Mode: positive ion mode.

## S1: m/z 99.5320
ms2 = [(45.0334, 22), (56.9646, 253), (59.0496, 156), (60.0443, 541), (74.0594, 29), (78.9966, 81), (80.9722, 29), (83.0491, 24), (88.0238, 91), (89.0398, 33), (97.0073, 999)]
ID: Not annotated. Eluted at 3 s.

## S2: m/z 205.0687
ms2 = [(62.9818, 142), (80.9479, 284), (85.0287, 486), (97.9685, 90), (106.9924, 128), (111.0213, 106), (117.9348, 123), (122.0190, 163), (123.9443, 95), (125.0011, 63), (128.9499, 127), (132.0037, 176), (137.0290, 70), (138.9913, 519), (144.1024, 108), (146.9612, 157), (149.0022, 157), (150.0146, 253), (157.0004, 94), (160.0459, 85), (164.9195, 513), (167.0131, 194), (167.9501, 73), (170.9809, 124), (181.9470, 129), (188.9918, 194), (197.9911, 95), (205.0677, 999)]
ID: Tentative composition C6H14NaO6+. This scan alone may not settle the call. Some main peaks are unassigned, so the spectrum may be mixed. Eluted at 49 s.

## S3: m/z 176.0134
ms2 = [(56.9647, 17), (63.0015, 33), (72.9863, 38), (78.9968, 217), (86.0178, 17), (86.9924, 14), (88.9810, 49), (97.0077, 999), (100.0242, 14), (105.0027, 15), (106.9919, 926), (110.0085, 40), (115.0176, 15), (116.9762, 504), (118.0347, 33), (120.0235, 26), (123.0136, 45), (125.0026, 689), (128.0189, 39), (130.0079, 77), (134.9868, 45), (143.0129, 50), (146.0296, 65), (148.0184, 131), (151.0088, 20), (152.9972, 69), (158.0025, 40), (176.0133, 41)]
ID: Reads as calcium adduct ion (CaC8H8O2+). Eluted at 57 s.

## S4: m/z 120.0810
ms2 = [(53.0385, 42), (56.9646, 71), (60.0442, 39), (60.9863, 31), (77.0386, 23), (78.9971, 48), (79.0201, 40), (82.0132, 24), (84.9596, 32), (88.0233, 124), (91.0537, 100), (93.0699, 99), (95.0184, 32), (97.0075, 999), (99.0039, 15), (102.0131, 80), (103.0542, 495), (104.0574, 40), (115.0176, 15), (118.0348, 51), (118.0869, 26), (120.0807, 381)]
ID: The ion is C8H10N+. Eluted at 71 s.

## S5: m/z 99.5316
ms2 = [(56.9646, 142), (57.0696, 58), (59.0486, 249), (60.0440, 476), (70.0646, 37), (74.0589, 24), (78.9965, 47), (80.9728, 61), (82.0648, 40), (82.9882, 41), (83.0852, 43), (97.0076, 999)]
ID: No annotation. Eluted at 81 s.

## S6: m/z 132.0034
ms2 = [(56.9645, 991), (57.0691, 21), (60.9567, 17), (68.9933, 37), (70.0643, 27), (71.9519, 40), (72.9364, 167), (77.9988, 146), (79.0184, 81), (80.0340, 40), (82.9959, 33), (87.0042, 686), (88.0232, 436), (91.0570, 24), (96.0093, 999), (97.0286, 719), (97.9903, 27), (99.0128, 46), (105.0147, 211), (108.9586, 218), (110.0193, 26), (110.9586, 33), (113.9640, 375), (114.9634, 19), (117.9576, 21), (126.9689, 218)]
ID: No annotation. Eluted at 100 s.

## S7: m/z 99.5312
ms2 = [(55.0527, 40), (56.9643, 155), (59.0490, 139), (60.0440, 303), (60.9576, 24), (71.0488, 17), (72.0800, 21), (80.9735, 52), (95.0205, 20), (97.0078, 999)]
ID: No annotation. Eluted at 109 s.

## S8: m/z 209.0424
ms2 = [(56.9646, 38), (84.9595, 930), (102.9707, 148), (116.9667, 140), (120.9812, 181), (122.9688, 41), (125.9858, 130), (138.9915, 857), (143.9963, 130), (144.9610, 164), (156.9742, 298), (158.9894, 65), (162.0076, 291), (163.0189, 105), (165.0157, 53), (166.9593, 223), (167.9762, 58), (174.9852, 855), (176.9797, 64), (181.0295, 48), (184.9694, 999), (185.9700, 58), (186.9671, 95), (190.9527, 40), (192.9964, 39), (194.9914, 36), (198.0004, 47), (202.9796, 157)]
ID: Likely inorganic or metal-containing ion. Eluted at 134 s.

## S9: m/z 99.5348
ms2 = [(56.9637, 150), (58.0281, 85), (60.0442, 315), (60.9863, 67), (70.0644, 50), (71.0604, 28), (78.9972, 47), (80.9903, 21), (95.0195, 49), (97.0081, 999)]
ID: Unassigned. Eluted at 137 s.

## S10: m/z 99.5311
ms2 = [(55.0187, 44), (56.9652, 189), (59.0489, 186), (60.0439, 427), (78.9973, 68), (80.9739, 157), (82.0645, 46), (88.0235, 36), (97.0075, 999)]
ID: Not annotated. Eluted at 139 s.

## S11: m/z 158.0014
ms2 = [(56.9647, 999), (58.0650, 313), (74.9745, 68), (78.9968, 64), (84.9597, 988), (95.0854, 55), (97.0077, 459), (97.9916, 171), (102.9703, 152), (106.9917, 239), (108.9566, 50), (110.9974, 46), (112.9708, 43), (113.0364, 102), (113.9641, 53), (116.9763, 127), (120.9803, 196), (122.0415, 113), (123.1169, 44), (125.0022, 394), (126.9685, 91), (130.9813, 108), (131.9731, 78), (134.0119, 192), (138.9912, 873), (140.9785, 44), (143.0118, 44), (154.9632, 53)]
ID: Reads as calcium adduct ion (CaC6H7ONa+). Eluted at 172 s.

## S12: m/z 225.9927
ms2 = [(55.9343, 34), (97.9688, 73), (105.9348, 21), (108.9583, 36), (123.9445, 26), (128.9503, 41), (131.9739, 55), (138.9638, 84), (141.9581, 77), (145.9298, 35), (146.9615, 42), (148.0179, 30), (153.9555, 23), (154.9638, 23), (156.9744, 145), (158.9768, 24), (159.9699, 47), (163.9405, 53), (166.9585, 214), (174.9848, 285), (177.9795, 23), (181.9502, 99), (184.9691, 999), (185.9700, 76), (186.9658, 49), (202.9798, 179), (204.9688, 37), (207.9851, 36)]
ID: Likely inorganic or metal-containing ion. Eluted at 180 s.

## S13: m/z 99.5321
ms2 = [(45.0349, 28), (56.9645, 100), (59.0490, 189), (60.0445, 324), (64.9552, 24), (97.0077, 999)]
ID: Unassigned. Eluted at 187 s.

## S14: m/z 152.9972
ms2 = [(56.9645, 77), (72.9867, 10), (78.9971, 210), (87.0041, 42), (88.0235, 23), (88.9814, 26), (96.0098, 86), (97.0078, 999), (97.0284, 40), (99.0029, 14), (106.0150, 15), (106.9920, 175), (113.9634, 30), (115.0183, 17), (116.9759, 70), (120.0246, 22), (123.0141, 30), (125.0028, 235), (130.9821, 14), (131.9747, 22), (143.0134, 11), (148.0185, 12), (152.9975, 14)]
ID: Losses from the precursor: CO to 125.0028, CH2O2 to 106.9920, C2H2O3 to 78.9971. Eluted at 206 s.

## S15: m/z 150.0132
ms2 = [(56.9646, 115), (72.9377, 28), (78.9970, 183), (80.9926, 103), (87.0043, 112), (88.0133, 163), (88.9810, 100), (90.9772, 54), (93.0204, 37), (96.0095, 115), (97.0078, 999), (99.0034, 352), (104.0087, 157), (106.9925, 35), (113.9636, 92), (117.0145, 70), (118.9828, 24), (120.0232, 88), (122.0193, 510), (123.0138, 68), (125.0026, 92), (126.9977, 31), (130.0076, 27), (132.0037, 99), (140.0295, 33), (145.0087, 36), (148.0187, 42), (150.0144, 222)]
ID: Losses from the precursor: CO to 122.0193, CH2O2 to 104.0087. Eluted at 208 s.

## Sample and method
Species: Taonia atomaria
Acquired on: LCMS-qTOF
Preparation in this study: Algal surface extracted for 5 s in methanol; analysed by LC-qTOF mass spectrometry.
Run details: material: algal surface extract; extract: methanol, 5 s surface dip
Data set: Taonia atomaria EMPREINTES project
